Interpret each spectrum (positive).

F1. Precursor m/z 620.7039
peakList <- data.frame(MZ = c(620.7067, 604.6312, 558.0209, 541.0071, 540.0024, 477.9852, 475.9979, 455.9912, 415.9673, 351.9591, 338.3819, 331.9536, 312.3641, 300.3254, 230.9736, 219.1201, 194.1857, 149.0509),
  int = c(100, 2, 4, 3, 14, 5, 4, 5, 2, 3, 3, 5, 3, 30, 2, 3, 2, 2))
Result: Likely inorganic or metal-containing ion. This scan alone may not settle the call. Estimated probability 0.67. Observed at 11.3 min.

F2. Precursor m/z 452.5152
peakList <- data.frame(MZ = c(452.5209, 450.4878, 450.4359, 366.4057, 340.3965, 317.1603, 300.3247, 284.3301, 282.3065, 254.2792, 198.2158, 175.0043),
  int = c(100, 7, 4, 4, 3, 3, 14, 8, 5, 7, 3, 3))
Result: Best ion formula, uncertain: C31H66N+. This scan alone may not settle the call. Observed at 11.3 min.

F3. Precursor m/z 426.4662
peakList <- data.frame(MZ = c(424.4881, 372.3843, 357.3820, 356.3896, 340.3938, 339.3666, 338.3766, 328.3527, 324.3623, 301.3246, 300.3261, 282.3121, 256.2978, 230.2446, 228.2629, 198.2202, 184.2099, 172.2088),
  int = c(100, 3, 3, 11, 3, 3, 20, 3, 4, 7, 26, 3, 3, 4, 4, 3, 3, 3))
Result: Best ion formula, uncertain: C28H60NO+. This scan alone may not settle the call. Observed at 11.4 min.

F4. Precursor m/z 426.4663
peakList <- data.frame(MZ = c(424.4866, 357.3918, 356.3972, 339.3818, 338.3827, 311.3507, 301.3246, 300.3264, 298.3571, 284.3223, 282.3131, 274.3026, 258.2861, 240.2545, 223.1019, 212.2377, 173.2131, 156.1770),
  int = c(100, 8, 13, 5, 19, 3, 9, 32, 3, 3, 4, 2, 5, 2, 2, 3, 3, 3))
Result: The ion is C28H60NO+. This scan alone may not settle the call. Much of the strong signal is not assigned to this ion. Observed at 11.4 min.

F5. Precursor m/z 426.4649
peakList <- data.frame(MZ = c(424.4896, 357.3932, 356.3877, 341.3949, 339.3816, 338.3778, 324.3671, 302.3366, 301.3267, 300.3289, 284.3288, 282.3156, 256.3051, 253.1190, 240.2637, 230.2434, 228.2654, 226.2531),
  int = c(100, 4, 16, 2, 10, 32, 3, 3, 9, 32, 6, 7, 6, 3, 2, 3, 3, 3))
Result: Best ion formula, uncertain: C28H60NO+. This scan alone may not settle the call. Observed at 11.4 min.

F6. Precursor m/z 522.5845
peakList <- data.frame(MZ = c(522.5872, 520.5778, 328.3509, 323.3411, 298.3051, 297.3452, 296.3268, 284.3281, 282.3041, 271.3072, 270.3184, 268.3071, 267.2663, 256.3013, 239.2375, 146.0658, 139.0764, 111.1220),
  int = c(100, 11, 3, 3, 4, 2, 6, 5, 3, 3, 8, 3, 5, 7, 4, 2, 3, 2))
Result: By mass alone: 139.0764 C8H11O2+. No confident formula. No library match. Observed at 11.5 min.

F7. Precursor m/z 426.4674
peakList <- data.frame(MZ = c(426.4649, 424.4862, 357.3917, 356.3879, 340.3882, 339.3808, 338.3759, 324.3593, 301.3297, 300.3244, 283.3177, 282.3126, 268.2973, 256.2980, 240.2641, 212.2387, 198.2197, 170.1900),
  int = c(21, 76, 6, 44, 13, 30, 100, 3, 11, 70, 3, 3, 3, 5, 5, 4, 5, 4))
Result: Best ion formula, uncertain: C28H60NO+. This scan alone may not settle the call. Observed at 11.5 min.

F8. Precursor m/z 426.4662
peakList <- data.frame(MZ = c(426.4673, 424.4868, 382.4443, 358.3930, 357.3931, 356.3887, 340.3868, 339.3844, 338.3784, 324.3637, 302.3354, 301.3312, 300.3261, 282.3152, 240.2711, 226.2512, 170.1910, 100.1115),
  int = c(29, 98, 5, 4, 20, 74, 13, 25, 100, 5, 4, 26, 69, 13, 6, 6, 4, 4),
  annotation = c("precursor", NA, NA, NA, NA, "C23H50NO+", NA, NA, "C23H48N+", "C22H46N+", NA, NA, "C19H42NO+", "C19H40N+", NA, NA, "C11H24N+", NA))
Result: Best ion formula, uncertain: C28H60NO+. This scan alone may not settle the call. Estimated probability 0.81. Observed at 11.6 min.

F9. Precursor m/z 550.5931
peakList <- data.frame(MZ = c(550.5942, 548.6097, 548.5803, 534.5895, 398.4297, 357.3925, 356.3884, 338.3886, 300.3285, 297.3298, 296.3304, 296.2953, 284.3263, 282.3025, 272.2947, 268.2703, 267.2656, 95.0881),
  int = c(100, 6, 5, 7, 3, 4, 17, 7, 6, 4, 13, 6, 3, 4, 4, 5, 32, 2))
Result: Best ion formula, uncertain: C37H76NO+. This scan alone may not settle the call. Observed at 11.6 min.

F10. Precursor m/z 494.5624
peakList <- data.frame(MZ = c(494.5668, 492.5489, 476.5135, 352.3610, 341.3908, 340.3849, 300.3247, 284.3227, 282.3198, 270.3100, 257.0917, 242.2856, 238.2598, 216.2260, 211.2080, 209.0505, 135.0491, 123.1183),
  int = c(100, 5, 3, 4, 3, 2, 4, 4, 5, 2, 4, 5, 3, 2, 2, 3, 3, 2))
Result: Best ion formula, uncertain: C34H72N+. This scan alone may not settle the call. Observed at 11.6 min.

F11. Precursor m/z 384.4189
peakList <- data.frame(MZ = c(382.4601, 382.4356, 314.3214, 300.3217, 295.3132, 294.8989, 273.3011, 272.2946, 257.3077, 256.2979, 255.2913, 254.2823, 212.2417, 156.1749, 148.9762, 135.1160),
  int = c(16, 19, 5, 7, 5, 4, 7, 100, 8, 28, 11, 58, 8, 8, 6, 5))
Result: Best ion formula, uncertain: C25H54NO+. Observed at 11.7 min.

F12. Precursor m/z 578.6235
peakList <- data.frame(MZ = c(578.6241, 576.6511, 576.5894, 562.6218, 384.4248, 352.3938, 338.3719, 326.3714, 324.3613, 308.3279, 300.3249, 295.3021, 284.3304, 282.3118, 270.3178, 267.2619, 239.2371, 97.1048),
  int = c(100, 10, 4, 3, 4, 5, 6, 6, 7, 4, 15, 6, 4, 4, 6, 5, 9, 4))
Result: Best ion formula, uncertain: C39H80NO+. This scan alone may not settle the call. Observed at 11.7 min.

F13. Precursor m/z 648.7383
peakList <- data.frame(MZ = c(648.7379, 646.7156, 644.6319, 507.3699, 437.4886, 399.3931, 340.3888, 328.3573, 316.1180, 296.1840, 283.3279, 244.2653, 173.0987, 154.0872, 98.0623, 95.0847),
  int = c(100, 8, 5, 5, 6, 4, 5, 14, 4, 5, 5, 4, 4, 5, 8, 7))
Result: Best ion formula, uncertain: C45H94N+. This scan alone may not settle the call. Observed at 11.7 min.

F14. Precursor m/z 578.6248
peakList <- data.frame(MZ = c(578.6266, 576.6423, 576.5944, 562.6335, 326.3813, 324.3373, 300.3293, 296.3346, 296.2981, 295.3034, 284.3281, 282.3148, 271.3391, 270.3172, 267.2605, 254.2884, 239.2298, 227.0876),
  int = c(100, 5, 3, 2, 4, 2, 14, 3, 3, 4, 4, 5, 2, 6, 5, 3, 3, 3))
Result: Best ion formula, uncertain: C39H80NO+. This scan alone may not settle the call. Observed at 11.7 min.

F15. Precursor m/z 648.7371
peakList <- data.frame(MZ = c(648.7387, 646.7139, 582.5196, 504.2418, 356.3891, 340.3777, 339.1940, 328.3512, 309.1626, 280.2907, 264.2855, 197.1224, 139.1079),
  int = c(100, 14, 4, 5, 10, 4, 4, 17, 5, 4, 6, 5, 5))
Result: Best ion formula, uncertain: C45H94N+. This scan alone may not settle the call. Observed at 11.7 min.

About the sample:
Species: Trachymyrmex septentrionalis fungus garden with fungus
Acquired on: maXis
Sample: material: fungus garden; method: C18 reverse phase, ESI positive, maXis Q-TOF; extract: dichloromethane-methanol 2:1; strain: JKS1884
Study: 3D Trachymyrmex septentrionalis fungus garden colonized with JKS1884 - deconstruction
